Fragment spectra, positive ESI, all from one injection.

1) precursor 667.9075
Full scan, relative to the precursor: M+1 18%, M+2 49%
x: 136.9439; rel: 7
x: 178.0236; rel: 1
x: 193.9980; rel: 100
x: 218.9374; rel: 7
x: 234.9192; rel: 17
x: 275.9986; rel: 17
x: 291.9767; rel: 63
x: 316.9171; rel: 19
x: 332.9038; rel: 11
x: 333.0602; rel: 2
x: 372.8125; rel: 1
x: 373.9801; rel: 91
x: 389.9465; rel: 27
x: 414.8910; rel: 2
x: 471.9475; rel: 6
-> Reads as inorganic or metal-containing ion. tR 296 s.

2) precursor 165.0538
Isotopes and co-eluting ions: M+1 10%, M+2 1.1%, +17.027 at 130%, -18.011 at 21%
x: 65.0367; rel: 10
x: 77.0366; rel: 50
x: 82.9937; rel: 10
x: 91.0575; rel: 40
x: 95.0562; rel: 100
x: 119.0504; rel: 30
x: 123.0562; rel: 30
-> Composition C9H9O3+; not identified further. This ion alone may not settle the call. Some main peaks are unassigned, so the spectrum may be mixed. tR 296 s.

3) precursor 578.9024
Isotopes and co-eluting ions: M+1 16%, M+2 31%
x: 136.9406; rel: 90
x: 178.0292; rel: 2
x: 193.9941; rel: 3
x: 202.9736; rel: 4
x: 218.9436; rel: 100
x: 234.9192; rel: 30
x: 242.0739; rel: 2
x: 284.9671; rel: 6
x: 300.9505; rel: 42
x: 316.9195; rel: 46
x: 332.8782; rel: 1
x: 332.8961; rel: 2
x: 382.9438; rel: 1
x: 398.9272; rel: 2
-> Reads as inorganic or metal-containing ion. tR 296 s.

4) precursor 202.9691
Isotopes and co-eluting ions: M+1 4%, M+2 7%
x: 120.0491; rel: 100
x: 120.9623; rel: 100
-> Reads as salt cluster ion (C2H6O6PNa2+). This scan alone may not settle the call. tR 297 s.

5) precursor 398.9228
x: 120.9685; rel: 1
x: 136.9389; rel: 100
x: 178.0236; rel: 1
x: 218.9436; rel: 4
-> Reads as inorganic or metal-containing ion. tR 297 s.

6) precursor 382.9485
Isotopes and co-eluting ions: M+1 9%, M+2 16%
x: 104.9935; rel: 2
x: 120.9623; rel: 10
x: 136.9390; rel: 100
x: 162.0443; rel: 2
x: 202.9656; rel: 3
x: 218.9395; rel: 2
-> Reads as inorganic or metal-containing ion. tR 298 s.

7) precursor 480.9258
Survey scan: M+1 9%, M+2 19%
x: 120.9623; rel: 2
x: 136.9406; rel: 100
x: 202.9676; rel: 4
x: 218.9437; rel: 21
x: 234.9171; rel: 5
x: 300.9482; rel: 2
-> Reads as inorganic or metal-containing ion. tR 298 s.

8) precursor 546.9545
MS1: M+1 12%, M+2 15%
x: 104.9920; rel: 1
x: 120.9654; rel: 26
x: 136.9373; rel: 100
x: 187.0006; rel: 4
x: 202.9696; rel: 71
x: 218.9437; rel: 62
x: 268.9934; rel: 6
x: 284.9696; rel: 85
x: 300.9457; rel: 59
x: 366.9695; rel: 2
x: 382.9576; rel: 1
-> Reads as inorganic or metal-containing ion. tR 298 s.

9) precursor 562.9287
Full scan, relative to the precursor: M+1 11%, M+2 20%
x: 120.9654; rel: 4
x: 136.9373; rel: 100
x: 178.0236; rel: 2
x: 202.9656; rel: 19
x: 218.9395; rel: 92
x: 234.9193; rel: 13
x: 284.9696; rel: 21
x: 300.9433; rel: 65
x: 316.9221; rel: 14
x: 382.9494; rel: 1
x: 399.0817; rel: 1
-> Reads as inorganic or metal-containing ion. tR 298 s.

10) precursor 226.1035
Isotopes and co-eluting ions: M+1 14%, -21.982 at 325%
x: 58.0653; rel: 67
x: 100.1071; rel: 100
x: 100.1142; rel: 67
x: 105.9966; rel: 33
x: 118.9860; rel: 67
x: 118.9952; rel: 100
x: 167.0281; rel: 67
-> Composition C9H17NNaO4+; not identified further. This ion alone may not settle the call. Some main peaks are unassigned, so the spectrum may be mixed. tR 298 s.

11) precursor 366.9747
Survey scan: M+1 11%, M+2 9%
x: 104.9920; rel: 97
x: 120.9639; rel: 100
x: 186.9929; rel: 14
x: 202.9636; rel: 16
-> Reads as salt cluster ion (C6H12O10PNa4+). tR 298 s.

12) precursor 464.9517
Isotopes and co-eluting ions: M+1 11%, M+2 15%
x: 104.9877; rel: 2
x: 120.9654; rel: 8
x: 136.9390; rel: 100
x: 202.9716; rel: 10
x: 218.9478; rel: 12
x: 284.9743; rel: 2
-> Reads as inorganic or metal-containing ion. tR 298 s.

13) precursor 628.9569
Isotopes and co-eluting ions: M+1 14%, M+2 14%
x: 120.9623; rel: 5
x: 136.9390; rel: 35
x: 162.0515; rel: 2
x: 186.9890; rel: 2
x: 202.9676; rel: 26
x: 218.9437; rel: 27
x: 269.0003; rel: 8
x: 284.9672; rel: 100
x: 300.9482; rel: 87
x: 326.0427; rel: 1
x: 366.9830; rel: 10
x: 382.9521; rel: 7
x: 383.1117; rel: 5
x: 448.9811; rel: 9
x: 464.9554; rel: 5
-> Reads as inorganic or metal-containing ion. tR 298 s.

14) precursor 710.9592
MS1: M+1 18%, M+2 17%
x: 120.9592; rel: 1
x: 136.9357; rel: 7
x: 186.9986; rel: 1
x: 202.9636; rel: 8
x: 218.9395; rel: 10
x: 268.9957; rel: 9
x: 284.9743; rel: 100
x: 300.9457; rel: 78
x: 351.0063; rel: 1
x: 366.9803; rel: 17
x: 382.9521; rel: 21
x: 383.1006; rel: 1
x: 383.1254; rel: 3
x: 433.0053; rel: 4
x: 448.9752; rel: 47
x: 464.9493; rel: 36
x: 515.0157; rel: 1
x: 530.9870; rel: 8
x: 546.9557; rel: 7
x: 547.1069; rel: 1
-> Reads as salt cluster ion (C14H24O18PNa7K+). tR 299 s.

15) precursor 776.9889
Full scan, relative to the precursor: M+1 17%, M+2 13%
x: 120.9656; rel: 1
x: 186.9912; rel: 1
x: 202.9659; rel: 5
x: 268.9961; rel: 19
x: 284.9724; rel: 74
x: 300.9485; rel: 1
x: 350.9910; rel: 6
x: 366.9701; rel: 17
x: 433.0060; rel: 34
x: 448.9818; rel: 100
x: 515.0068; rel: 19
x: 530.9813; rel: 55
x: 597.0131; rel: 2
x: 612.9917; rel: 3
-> Reads as salt cluster ion (C18H27O18Na9K+). tR 299 s.

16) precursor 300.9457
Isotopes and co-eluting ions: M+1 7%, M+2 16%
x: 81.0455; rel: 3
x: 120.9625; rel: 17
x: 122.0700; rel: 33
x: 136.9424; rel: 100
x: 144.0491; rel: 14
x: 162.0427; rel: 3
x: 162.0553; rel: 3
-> Reads as inorganic or metal-containing ion. tR 300 s.

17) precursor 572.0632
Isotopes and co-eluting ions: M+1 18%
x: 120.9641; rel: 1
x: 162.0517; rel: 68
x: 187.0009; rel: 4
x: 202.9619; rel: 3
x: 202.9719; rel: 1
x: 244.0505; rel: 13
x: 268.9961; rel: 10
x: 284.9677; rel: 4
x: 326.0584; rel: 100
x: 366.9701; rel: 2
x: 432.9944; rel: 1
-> Ranked ion formulas (unconfirmed): C18H23NO18P+ (97% of fragment height). tR 301 s.

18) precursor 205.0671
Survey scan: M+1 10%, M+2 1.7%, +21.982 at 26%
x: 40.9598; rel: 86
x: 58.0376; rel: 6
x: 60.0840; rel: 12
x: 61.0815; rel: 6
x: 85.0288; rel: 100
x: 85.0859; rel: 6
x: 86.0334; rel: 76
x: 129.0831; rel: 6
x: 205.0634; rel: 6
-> [M+Na]+ of C6H14O6; probably Mannitol, OCC(O)C(O)C(O)C(O)CO or a near isomer. tR 301 s.

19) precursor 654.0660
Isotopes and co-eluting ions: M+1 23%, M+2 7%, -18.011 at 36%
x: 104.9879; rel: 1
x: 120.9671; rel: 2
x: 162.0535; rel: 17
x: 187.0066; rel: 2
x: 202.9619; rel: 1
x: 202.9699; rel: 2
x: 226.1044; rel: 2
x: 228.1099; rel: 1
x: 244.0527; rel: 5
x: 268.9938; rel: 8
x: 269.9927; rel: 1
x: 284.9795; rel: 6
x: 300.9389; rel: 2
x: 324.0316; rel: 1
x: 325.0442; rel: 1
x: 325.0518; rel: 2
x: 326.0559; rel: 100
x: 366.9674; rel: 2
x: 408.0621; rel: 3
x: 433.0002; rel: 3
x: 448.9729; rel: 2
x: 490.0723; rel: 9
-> Ranked ion formulas (unconfirmed): C29H21NO15P+ (100% of fragment height). tR 301 s.

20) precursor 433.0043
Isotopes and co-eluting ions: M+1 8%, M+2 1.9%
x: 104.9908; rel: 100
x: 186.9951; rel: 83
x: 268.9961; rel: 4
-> Reads as salt cluster ion (C10H15O10Na6+). tR 302 s.

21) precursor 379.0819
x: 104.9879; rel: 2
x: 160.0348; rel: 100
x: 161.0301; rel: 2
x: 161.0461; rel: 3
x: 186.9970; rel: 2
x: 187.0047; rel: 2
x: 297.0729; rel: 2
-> No confident match or formula. tR 305 s.

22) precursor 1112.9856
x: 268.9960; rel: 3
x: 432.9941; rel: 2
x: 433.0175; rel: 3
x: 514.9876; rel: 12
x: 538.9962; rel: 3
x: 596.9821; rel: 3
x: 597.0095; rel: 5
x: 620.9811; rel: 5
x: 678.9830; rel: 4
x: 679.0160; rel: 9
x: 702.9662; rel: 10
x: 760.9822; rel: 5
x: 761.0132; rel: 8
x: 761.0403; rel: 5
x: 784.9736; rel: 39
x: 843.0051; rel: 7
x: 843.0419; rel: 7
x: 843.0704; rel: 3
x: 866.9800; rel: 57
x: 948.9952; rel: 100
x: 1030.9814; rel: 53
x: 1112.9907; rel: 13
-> Reads as salt cluster ion (C24H39O28Na13K+). tR 306 s.

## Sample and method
Organism: Homo sapiens
MS platform: ABI Sciex 6600 TripleTOF
Sample: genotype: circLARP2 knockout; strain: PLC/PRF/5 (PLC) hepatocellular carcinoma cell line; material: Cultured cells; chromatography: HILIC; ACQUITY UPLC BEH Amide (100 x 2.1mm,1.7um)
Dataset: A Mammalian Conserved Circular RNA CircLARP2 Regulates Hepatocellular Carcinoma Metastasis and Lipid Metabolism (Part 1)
